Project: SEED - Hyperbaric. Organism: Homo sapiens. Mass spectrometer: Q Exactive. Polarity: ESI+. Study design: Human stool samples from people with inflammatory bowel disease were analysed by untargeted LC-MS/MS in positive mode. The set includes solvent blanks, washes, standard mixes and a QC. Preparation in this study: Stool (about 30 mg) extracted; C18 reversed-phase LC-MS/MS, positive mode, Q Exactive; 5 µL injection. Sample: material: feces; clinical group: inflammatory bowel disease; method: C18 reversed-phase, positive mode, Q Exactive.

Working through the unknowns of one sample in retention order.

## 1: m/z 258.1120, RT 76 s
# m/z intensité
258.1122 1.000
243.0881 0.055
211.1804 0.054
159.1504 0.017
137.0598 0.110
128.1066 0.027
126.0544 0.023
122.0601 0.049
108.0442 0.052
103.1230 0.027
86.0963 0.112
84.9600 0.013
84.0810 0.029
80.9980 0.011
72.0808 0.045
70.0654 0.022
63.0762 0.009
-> Ion formula probably C15H16NO3+.
Peaks:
  258.1122 = C15H16NO3+ (precursor)
  243.0881 = C14H13NO3+•
  137.0598 = C8H9O2+
  126.0544 = C6H8NO2+
  122.0601 = C7H8NO+
  108.0442 = C6H6NO+
  84.0810 = C5H10N+
  80.9980 = C4HO2+
  72.0808 = C4H10N+
  70.0654 = C4H8N+
Ranked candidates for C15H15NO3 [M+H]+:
  N-[(4-hydroxy-3-methoxyphenyl)methyl]benzamide, COc1cc(CNC(=O)c2ccccc2)ccc1O: 39%
  something else: 61%

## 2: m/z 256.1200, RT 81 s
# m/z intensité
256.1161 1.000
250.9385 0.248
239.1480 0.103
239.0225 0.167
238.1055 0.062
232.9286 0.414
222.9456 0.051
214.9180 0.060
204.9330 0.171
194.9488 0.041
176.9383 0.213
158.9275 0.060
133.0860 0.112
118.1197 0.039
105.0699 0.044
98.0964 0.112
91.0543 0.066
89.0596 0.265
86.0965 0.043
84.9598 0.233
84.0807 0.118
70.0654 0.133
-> Low-mass fragments fit 133.0860 C6H13O3+, 105.0699 C8H9+, 98.0964 C6H12N+, 91.0543 C7H7+, 89.0596 C4H9O2+, 86.0965 C5H12N+, 84.0807 C5H10N+, 70.0654 C4H8N+.

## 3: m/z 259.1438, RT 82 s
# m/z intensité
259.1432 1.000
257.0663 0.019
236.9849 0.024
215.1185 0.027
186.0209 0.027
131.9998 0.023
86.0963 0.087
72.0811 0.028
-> Ion formula probably C15H19N2O2+.
Peaks:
  259.1432 = C15H19N2O2+ (precursor)
  215.1185 = C13H15N2O+ loss of C2H4O
  86.0963 = C5H12N+
  72.0811 = C4H10N+

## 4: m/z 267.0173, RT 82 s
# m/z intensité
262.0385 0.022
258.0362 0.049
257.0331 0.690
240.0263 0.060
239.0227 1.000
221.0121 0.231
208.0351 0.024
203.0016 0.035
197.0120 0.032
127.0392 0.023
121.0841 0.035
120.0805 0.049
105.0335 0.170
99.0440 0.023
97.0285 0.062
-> Mass differences fit CO to 239.0227, CH2O2 to 221.0121. Low-mass fragments fit 97.0285 C5H5O2+.

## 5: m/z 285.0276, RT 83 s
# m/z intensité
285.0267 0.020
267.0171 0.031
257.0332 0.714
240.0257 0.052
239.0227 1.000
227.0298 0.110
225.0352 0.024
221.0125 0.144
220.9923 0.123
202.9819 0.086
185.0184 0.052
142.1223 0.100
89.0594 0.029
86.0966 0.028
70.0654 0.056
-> Mass differences fit CO to 257.0332, CH2O2 to 239.0227, CH2O2 + H2O to 221.0125. Low-mass fragments fit 70.0654 C4H8N+. Ranked ion formulas (unconfirmed): C8H13O9S+ (score 0.26, explains 55%).

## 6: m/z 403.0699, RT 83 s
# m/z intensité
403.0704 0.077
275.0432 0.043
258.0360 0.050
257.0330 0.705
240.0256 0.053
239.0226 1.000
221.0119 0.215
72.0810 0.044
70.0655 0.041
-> Ranked ion formulas (unconfirmed): C17H15N4O6S+ (score 0.28, explains 95%).

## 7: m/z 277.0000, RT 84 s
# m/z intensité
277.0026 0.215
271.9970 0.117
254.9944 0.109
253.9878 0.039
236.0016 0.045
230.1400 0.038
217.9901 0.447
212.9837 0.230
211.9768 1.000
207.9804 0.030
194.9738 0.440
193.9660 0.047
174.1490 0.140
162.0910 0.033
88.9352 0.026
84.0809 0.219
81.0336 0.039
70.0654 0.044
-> Reads as inorganic or metal-containing ion.

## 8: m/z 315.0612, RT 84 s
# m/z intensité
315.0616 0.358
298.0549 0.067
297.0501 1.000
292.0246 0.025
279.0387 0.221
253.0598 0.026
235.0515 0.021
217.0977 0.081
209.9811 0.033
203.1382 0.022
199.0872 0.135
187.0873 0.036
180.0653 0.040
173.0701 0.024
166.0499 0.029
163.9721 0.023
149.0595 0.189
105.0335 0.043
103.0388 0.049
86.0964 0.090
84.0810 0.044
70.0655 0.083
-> C15H11N2O6+; most likely C15H10N2O6 as [M+H]+. No structure assigned.
Peaks:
  315.0616 = C15H11N2O6+ (precursor)
  297.0501 = C15H9N2O5+ loss of H2O
  199.0872 = C12H11N2O+
  105.0335 = C7H5O+
